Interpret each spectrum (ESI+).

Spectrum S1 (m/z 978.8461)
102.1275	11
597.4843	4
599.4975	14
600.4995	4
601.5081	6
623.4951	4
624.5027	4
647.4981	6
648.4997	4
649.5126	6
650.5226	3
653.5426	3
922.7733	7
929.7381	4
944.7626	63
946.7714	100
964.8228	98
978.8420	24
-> Ion formula probably C63H112NO6+. This scan alone may not settle the call. Some main peaks are unassigned, so the spectrum may be mixed. Observed at 9.9 min.

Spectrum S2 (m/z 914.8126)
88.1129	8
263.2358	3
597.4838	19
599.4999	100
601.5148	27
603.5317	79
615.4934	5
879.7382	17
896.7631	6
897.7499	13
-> Ion C58H108NO6+, likely [M+NH4]+ of C58H104O6; structure open. This scan alone may not settle the call. Observed at 10.1 min.
Annotated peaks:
- 599.4999 C39H67O4+
- 601.5148 C39H69O4+
- 603.5317 C39H71O4+
- 615.4934 C39H67O5+

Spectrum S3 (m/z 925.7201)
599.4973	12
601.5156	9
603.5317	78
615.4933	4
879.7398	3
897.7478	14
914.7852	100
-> Ion formula probably C59H98NaO6+. This scan alone may not settle the call. Observed at 10.1 min.

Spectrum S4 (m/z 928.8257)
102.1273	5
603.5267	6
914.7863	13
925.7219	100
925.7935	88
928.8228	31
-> Ion formula probably C59H110NO6+. This scan alone may not settle the call. Some main peaks are unassigned, so the spectrum may be mixed. Observed at 10.1 min.

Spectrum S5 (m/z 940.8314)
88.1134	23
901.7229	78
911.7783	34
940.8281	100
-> Ion formula C60H110NO6+; adduct and structure open. This scan alone may not settle the call. Observed at 10.1 min.

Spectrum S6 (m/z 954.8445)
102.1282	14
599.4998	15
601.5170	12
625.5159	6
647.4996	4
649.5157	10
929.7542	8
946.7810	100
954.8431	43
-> Ion formula C61H112NO6+; adduct and structure open. This scan alone may not settle the call. Some main peaks are unassigned, so the spectrum may be mixed. Observed at 10.1 min.

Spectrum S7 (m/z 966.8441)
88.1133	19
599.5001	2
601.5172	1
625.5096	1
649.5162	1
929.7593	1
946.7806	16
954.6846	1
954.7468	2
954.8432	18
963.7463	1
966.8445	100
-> Ion formula probably C62H112NO6+. This scan alone may not settle the call. Observed at 10.1 min.

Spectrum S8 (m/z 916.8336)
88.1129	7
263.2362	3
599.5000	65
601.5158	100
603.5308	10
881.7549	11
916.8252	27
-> Ion formula probably C58H110NO6+. Observed at 10.3 min.
Annotated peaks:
- 601.5158 C39H69O4+
- 603.5308 C39H71O4+
- 916.8252 C58H110NO6+ precursor

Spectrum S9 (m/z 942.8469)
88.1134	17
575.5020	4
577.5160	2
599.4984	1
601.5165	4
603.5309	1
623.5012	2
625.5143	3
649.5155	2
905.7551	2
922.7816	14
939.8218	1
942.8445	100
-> Ion formula C60H112NO6+; adduct and structure open. Observed at 10.3 min.

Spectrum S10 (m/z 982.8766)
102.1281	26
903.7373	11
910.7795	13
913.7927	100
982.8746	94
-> Ion formula probably C63H116NO6+. This scan alone may not settle the call. Observed at 10.3 min.

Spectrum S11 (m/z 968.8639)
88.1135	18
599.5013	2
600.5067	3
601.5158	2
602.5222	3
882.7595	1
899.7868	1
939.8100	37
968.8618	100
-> Ion formula probably C62H114NO6+. Observed at 10.4 min.

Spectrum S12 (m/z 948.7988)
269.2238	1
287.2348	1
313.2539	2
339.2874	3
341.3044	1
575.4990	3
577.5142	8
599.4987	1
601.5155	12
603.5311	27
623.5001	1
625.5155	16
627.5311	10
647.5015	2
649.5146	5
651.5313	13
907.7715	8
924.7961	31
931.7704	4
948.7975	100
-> Ion formula C61H106NO6+; adduct and structure open. Class: Glycerolipids. Observed at 10.4 min.
Annotated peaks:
- 339.2874 C21H39O3+
- 575.4990 C37H67O4+
- 577.5142 C37H69O4+
- 601.5155 C39H69O4+
- 603.5311 C39H71O4+
- 623.5001 C41H67O4+
- 625.5155 C41H69O4+
- 627.5311 C41H71O4+
- 647.5015 C43H67O4+
- 649.5146 C43H69O4+
- 651.5313 C43H71O4+
- 907.7715 C59H103O6+
- 931.7704 C61H103O6+
- 948.7975 C61H106NO6+ precursor

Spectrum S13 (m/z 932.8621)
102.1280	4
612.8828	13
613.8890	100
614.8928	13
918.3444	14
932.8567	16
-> Ion formula C59H114NO6+; adduct and structure open. This scan alone may not settle the call. Some main peaks are unassigned, so the spectrum may be mixed. Observed at 10.5 min.

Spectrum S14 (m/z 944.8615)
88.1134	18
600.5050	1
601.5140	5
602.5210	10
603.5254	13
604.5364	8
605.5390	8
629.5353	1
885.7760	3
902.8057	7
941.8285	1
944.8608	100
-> Ion formula C60H114NO6+; adduct and structure open. This scan alone may not settle the call. Observed at 10.5 min.

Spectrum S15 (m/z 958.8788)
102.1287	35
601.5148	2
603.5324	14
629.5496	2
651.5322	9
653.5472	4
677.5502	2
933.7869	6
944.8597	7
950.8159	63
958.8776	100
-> Ion formula probably C61H116NO6+. Observed at 10.5 min.

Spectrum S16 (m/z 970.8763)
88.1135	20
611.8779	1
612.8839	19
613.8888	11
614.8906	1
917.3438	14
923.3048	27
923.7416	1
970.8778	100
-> Ion formula probably C62H116NO6+. This scan alone may not settle the call. Observed at 10.5 min.

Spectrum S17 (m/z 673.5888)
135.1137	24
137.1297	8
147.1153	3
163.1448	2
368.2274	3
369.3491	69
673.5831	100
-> A weak lead: CE 18:1, C45H78O2, [M+Na]+. This scan alone may not settle the call. Observed at 10.6 min.

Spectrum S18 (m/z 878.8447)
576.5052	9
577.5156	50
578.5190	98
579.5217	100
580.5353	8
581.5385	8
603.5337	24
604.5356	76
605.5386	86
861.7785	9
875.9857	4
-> Ion formula probably C56H112NO5+. Some main peaks are unassigned, so the spectrum may be mixed. Observed at 10.6 min.

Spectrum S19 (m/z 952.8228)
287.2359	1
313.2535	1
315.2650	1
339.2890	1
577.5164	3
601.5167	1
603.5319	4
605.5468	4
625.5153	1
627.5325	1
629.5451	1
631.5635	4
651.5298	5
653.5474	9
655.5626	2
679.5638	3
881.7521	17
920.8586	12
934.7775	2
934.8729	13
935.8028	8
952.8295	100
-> Ion formula probably C61H108NO6+. Observed at 10.7 min.

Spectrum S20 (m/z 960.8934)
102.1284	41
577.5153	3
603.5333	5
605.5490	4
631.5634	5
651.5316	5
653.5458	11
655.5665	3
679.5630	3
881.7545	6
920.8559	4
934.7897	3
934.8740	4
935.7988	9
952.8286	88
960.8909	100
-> Ion formula probably C61H118NO6+. Observed at 10.7 min.

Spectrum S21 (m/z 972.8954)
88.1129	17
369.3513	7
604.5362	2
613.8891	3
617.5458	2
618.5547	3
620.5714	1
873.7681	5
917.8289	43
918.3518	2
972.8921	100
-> Ion formula C62H118NO6+; adduct and structure open. This scan alone may not settle the call. Observed at 10.7 min.

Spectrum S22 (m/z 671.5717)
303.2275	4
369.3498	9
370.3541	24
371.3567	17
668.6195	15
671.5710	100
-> Ion formula probably C47H75O2+. This scan alone may not settle the call. Observed at 10.8 min.

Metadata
Species: Homo sapiens
Material: plasma
Dataset: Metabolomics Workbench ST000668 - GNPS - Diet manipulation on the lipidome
